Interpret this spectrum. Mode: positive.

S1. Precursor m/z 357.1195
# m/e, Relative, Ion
94.0397, 442, 
122.0617, 359, 
137.0609, 9999, C8H9O2+
138.0636, 1160, 
143.0488, 615, C10H7O+
151.0374, 2286, C8H7O3+
152.0409, 428, 
203.0712, 635, C12H11O3+
205.0842, 539, C12H13O3+
327.1239, 690, 
328.1164, 594, 
Interpretation: Ion formula C16H21O9+; adduct and structure open. This scan alone may not settle the call. tR 425 s.

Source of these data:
Organism: Myoporum sandwicense
MS platform: micrOTOF-Q II
Preparation in this study: Leaf material extracted (weight normalised), 50% acetonitrile extract, LC-MS/MS on micrOTOF-Q II, used for feature-based molecular networking.
Study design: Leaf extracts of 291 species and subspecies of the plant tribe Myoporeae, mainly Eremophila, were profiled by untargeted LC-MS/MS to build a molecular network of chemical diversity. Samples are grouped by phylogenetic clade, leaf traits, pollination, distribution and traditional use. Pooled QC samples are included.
Material: leaf extract
Phylogenetic clade: ag
Setting: non-Australian
Study: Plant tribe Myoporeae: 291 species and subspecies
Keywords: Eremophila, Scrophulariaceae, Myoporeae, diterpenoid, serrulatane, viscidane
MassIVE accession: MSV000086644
